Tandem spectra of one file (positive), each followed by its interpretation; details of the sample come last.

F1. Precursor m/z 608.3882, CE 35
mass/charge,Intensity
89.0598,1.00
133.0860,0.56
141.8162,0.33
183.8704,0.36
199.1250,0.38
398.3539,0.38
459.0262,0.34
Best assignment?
Likely HO-PEG13-OH, OCCOCCOCCOCCOCCOCCOCCOCCOCCOCCOCCOCCOCCO (C26H54O14, [M+NH4]+). It comes off at 1.4 min.

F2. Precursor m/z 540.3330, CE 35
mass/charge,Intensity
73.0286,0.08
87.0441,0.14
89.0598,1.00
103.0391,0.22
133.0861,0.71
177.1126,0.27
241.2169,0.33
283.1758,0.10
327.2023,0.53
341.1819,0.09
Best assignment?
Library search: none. Candidate ion formulas, none certain: C25H51NO9P+ (87% of fragment height). Small ions: 133.0861 C6H13O3+, 103.0391 C4H7O3+, 89.0598 C4H9O2+, 87.0441 C4H7O2+, 73.0286 C3H5O2+. The spectrum may be mixed. It comes off at 1.6 min.

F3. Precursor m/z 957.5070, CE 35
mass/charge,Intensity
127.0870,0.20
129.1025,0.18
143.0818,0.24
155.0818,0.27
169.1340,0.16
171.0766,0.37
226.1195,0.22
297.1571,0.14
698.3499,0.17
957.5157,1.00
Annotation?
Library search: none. No confident formula. Small ions: 171.0766 C7H11N2O3+, 169.1340 C9H17N2O+, 155.0818 C7H11N2O2+, 143.0818 C6H11N2O2+, 129.1025 C6H13N2O+, 127.0870 C6H11N2O+. The spectrum may be mixed. It comes off at 1.6 min.

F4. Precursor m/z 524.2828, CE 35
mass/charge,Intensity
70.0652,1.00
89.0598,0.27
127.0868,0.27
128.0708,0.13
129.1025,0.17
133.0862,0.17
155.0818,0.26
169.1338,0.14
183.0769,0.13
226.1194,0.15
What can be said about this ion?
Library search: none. Candidate ion formulas, none certain: C22H42N3O11+ (97% of fragment height). Small ions: 169.1338 C9H17N2O+, 155.0818 C7H11N2O2+, 133.0862 C6H13O3+, 129.1025 C6H13N2O+, 128.0708 C6H10NO2+, 127.0868 C6H11N2O+, 89.0598 C4H9O2+, 70.0652 C4H8N+. It comes off at 1.6 min.

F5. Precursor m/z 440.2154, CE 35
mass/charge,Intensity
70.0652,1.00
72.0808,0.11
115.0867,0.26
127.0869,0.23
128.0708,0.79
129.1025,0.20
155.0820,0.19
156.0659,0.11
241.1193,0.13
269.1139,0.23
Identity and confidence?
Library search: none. Candidate ion formulas, none certain: C19H30N5O7+ (100% of fragment height). If right, neutral C19H29N5O7, [M+H]+. Assuming C19H30N5O7+: fragments: 269.1139 C12H17N2O5+, 241.1193 C11H17N2O4+, 156.0659 C7H10NO3+, 155.0820 C7H11N2O2+, 129.1025 C6H13N2O+, 128.0708 C6H10NO2+, 127.0869 C6H11N2O+, 115.0867 C5H11N2O+, 72.0808 C4H10N+, 70.0652 C4H8N+. It comes off at 1.6 min.

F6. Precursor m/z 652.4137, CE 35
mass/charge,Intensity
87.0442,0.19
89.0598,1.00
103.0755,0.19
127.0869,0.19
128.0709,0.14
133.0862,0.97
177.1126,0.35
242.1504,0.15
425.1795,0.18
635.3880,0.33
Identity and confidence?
Likely HO-PEG14-OH, OCCOCCOCCOCCOCCOCCOCCOCCOCCOCCOCCOCCOCCOCCO (C28H58O15, [M+NH4]+). Confidence 0.85. It comes off at 1.7 min.
Peaks:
- 635.3880 C28H59O15+ (NH3 lost)
- 177.1126 C8H17O4+
- 133.0862 C6H13O3+
- 103.0755 C5H11O2+
- 89.0598 C4H9O2+
- 87.0442 C4H7O2+
Ranked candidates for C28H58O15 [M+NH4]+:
- HO-PEG14-OH, OCCOCCOCCOCCOCCOCCOCCOCCOCCOCCOCCOCCOCCOCCO (0.85)
- something else (0.15)

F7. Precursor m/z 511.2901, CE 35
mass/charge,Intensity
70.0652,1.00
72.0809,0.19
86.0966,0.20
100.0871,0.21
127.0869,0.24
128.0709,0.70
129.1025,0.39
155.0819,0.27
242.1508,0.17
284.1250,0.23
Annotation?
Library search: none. No confident formula. Small ions: 155.0819 C7H11N2O2+, 129.1025 C6H13N2O+, 128.0709 C6H10NO2+, 127.0869 C6H11N2O+, 100.0871 C4H10N3+, 86.0966 C5H12N+, 72.0809 C4H10N+, 70.0652 C4H8N+. It comes off at 1.7 min.

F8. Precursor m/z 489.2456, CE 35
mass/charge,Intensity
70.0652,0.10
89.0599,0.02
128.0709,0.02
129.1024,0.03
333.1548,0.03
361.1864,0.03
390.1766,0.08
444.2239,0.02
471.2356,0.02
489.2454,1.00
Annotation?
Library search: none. No confident formula. Mass differences fit H2O to 471.2356, CH3NO to 444.2239. Small ions: 129.1024 C6H13N2O+, 128.0709 C6H10NO2+, 89.0599 C4H9O2+, 70.0652 C4H8N+. It comes off at 1.7 min.

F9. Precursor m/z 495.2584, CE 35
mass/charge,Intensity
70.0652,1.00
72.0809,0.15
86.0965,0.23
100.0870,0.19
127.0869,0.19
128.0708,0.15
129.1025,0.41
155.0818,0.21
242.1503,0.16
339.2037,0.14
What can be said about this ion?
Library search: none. Candidate ion formulas, none certain: C22H35N6O7+ (100% of fragment height). Small ions: 155.0818 C7H11N2O2+, 129.1025 C6H13N2O+, 128.0708 C6H10NO2+, 127.0869 C6H11N2O+, 100.0870 C4H10N3+, 86.0965 C5H12N+, 72.0809 C4H10N+, 70.0652 C4H8N+. It comes off at 1.7 min.

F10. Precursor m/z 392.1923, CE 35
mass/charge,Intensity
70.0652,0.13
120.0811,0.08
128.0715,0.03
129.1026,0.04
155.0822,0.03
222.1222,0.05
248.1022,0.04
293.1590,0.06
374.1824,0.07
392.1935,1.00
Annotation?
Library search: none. No confident formula. Small ions: 129.1026 C6H13N2O+, 120.0811 C8H10N+, 70.0652 C4H8N+. The spectrum may be mixed. It comes off at 1.7 min.

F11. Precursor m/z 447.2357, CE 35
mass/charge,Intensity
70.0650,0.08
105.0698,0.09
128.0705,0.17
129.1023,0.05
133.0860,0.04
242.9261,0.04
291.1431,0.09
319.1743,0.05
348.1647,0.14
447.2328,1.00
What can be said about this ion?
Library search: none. Candidate ion formulas, none certain: C20H35N2O9+ (92% of fragment height). Small ions: 133.0860 C6H13O3+, 129.1023 C6H13N2O+, 128.0705 C6H10NO2+, 105.0698 C8H9+, 70.0650 C4H8N+. It comes off at 1.7 min.

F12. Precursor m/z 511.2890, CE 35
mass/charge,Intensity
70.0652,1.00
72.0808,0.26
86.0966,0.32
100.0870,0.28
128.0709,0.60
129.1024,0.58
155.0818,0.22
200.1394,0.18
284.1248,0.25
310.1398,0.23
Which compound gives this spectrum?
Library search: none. Candidate ion formulas, none certain: C23H39N6O7+ (100% of fragment height). Small ions: 155.0818 C7H11N2O2+, 129.1024 C6H13N2O+, 128.0709 C6H10NO2+, 100.0870 C4H10N3+, 86.0966 C5H12N+, 72.0808 C4H10N+, 70.0652 C4H8N+. It comes off at 1.7 min.

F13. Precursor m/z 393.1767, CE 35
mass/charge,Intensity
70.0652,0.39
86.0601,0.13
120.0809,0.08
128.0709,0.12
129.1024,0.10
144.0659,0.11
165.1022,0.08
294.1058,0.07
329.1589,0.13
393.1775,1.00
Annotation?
Tentative composition C18H25N4O6+. This scan alone may not settle the call. Confidence 0.81. The spectrum may be mixed. It comes off at 1.8 min.
Peaks:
- 393.1775 C18H25N4O6+ precursor
- 329.1589 C14H23N3O6+•
- 165.1022 C9H13N2O+
- 144.0659 C6H10NO3+
- 129.1024 C6H13N2O+
- 128.0709 C6H10NO2+
- 120.0809 C8H10N+
- 86.0601 C4H8NO+
- 70.0652 C4H8N+

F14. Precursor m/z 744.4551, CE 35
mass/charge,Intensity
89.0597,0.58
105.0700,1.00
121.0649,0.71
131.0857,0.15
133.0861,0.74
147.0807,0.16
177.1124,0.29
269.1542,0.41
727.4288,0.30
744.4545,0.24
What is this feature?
Likely formula C38H62O13 ([M+NH4]+, ion C38H66NO13+). Confidence 0.89. It comes off at 1.8 min.
Peaks:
- 744.4545 C38H66NO13+ precursor
- 727.4288 C38H63O13+ (NH3 lost)
- 269.1542 C18H21O2+
- 177.1124 C8H17O4+
- 147.0807 C10H11O+
- 133.0861 C6H13O3+
- 131.0857 C10H11+
- 121.0649 C8H9O+
- 105.0700 C8H9+
- 89.0597 C4H9O2+

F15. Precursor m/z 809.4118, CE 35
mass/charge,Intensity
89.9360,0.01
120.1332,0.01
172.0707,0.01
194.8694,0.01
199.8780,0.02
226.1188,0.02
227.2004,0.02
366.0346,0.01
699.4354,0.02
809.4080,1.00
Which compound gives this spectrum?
Tentative composition C40H66KO14+. Another ion of the same compound would help confirm this. It comes off at 1.8 min.

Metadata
Source: Homo sapiens
Mass spectrometer: Obitrap ID-X Tribrid
Method: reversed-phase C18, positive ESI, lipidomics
Time: 2-10 days (fresh, pre-placement)
Clinical group: deceased body donor
Material: tibial bone
Decomposition stage: Fresh
Project: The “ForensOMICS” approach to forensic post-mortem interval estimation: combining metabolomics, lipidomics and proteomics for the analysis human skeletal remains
